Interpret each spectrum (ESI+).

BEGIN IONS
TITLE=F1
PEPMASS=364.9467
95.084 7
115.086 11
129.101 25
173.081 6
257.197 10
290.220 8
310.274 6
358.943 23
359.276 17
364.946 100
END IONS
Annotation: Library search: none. No formula scored well. Small ions: 115.086 C5H11N2O+. Elutes at 337 s.

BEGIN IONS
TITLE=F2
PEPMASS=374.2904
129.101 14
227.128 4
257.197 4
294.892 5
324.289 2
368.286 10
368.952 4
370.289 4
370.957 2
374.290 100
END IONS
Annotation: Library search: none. No formula scored well. Elutes at 363 s.

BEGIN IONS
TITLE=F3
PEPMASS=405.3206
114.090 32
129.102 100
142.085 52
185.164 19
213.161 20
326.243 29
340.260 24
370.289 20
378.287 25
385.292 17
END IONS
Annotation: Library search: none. Tentative formulas, best first: C23H41N4O2+ 0.13. Elutes at 382 s.

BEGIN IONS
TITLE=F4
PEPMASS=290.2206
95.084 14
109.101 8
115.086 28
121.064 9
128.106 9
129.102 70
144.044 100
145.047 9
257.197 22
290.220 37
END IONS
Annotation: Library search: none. Tentative formulas, best first: C17H28N3O+ 0.38. Small ions: 115.086 C5H11N2O+. Elutes at 364 s.

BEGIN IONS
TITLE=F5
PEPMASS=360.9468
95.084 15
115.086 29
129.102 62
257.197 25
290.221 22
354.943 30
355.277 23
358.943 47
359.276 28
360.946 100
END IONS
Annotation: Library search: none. No formula scored well. Small ions: 115.086 C5H11N2O+. Elutes at 336 s.

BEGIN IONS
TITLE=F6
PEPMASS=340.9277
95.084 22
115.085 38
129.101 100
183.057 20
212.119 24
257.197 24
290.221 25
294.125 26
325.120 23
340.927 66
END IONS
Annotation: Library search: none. No formula scored well. Small ions: 115.085 C5H11N2O+. Elutes at 365 s.

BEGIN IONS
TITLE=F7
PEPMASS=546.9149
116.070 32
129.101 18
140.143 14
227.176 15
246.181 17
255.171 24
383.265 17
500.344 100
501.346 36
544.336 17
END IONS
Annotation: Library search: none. No formula scored well. Small ions: 140.143 C9H18N+, 116.070 C5H10NO2+. Elutes at 324 s.

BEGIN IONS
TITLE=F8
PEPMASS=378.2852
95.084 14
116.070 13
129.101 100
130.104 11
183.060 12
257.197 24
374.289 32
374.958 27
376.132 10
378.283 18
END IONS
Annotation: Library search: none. No formula scored well. Small ions: 116.070 C5H10NO2+. Elutes at 367 s.

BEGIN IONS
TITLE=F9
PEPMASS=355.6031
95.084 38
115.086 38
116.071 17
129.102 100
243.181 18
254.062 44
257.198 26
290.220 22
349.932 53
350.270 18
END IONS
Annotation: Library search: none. No formula scored well. Small ions: 116.071 C5H10NO2+, 115.086 C5H11N2O+. Elutes at 365 s.

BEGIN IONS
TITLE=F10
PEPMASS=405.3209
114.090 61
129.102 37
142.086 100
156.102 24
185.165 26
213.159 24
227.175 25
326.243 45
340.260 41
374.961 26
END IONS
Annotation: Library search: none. Tentative formulas, best first: C23H41N4O2+ 0.10. Elutes at 375 s.

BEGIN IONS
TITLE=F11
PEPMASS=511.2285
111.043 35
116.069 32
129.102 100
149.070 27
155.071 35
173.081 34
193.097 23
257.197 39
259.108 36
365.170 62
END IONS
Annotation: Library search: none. No formula scored well. Mass differences fit C6H10O4 to 365.170. Small ions: 116.069 C5H10NO2+. Elutes at 376 s.

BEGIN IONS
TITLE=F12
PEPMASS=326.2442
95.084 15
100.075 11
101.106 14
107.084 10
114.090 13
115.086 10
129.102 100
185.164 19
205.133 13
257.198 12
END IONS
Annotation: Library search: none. No formula scored well. Small ions: 115.086 C5H11N2O+, 101.106 C5H13N2+. Elutes at 375 s.

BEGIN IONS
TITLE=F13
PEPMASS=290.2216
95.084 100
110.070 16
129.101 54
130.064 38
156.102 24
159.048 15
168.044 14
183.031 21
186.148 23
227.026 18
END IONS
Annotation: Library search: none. Tentative formulas, best first: C17H28N3O+ 0.19. Elutes at 329 s.

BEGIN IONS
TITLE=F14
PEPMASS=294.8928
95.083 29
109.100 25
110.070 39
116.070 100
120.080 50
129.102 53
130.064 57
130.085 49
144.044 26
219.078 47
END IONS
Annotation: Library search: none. No formula scored well. Elutes at 322 s.

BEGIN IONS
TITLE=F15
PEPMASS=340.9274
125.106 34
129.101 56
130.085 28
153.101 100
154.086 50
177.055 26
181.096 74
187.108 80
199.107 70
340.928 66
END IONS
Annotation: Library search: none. No formula scored well. Elutes at 359 s.

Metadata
Sample origin: Photorhabdus or Xenorhabdus
Acquired on: impact
Preparation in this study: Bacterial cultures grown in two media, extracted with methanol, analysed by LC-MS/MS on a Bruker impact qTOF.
Method: Bruker impact qTOF LC-MS/MS
Extract: methanol
Material: bacterial culture extract
Dataset: PhotoXeno Thai screen
